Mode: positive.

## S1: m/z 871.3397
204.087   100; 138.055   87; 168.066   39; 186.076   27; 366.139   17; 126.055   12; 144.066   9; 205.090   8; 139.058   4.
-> Ion formula probably C32H59N2O25+. Observed at 0.4 min.
Fragment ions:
  126.055 C6H8NO2+
  138.055 C7H8NO2+
  144.066 C6H10NO3+
  168.066 C8H10NO3+
  186.076 C8H12NO4+
  204.087 C8H14NO5+
  366.139 C14H24NO10+
Chance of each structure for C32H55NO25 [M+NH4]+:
  Lacto-N-fucopentaose-2, CC(=O)NC1C(OC2C(O)C(CO)OC(OC(C(O)CO)C(O)C(O)C=O)C2O)OC(CO)C(OC2OC(C)C(O)C(O)C2O)C1OC1OC(CO)C(O)C(O)C1O, p=6%
  CC(=O)NC1C(OC2C(O)C(CO)OC(OC(C(O)CO)C(O)C(O)C=O)C2O)OC(CO)C(OC2OC(CO)C(O)C(O)C2OC2OC(C)C(O)C(O)C2O)C1O, p=5%
  CC(=O)NC1C(OC2C(CO)OC(OC3C(CO)OC(O)C(O)C3O)C(O)C2O)OC(CO)C(OC2OC(CO)C(O)C(O)C2O)C1OC1OC(C)C(O)C(O)C1O, p=4%
  CC(=O)NC1C(OC2C(O)C(CO)OC(OC3C(CO)OC(O)C(O)C3O)C2O)OC(CO)C(OC2OC(CO)C(O)C(O)C2OC2OC(C)C(O)C(O)C2O)C1O, p=4%
  not listed, p=81%

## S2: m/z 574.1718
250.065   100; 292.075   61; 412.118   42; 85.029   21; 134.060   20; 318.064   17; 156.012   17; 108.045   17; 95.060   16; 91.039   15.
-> Candidate ion formulas, none certain: C24H28N7O8S+ (90% of fragment height). Losses from the precursor: C6H10O5 to 412.118, C12H20O10 to 250.065. Fragments with one fitting formula: 108.045 C6H6NO+, 95.060 C5H7N2+, 91.039 C3H7O3+, 85.029 C4H5O2+. Observed at 0.5 min.

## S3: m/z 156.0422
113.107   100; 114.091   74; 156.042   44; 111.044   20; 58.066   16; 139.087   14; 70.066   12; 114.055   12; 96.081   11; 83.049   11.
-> Ion formula probably C5H11KNO2+. This spectrum alone may not be enough to confirm it. Some main peaks are unassigned, so the spectrum may be mixed. Observed at 4.9 min.

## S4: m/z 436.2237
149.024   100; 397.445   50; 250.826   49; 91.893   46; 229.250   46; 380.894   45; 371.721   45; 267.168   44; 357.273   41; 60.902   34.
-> Ion formula probably C25H30N3O4+. Some main peaks are unassigned, so the spectrum may be mixed. Observed at 5.0 min.

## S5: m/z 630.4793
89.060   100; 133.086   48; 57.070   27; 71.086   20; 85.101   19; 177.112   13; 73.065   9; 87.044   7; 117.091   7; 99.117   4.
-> Tentatively CCCCCCCCCCCOCCOCCOCCOCCOCCOCCOCCOCCOCCOCCO or a related isomer (C31H64O11, [M+NH4]+). Class: Organooxygen compounds. Observed at 5.4 min.
Fragment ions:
  57.070 C4H9+
  71.086 C5H11+
  73.065 C4H9O+
  85.101 C6H13+
  87.044 C4H7O2+
  89.060 C4H9O2+
  99.117 C7H15+
  117.091 C6H13O2+
  133.086 C6H13O3+
  177.112 C8H17O4+
Chance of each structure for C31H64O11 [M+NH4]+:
  CCCCCCCCCCCOCCOCCOCCOCCOCCOCCOCCOCCOCCOCCO, p=61%
  not listed, p=39%

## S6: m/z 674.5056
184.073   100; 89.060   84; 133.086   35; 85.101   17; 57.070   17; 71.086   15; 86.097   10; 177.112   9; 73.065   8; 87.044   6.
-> Fragments with one fitting formula: 133.086 C6H13O3+, 89.060 C4H9O2+, 87.044 C4H7O2+, 86.097 C5H12N+, 85.101 C6H13+, 73.065 C4H9O+, 71.086 C5H11+, 57.070 C4H9+. Observed at 5.4 min.

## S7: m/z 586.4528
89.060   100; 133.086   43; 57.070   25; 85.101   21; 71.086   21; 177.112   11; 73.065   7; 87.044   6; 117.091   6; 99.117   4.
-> Tentatively CCCCCCCCCCCOCCOCCOCCOCCOCCOCCOCCOCCOCCO or a related isomer (C29H60O10, [M+NH4]+). Class: Organooxygen compounds. Observed at 5.4 min.
Fragment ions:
  57.070 C4H9+
  71.086 C5H11+
  73.065 C4H9O+
  85.101 C6H13+
  87.044 C4H7O2+
  89.060 C4H9O2+
  99.117 C7H15+
  117.091 C6H13O2+
  133.086 C6H13O3+
  177.112 C8H17O4+
Chance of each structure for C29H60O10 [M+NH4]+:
  CCCCCCCCCCCOCCOCCOCCOCCOCCOCCOCCOCCOCCO, p=61%
  not listed, p=39%

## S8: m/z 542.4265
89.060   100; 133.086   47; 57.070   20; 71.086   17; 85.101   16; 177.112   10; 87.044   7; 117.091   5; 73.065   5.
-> Tentatively CCCCCCCCCCCOCCOCCOCCOCCOCCOCCOCCOCCO or a related isomer (C27H56O9, [M+NH4]+). Class: Organooxygen compounds. Observed at 5.5 min.
Fragment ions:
  57.070 C4H9+
  71.086 C5H11+
  73.065 C4H9O+
  85.101 C6H13+
  87.044 C4H7O2+
  89.060 C4H9O2+
  117.091 C6H13O2+
  133.086 C6H13O3+
  177.112 C8H17O4+
Chance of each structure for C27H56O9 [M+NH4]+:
  CCCCCCCCCCCOCCOCCOCCOCCOCCOCCOCCOCCO, p=60%
  not listed, p=40%

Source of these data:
Source: Homo sapiens
Instrument: Q Exactive
Material: human milk
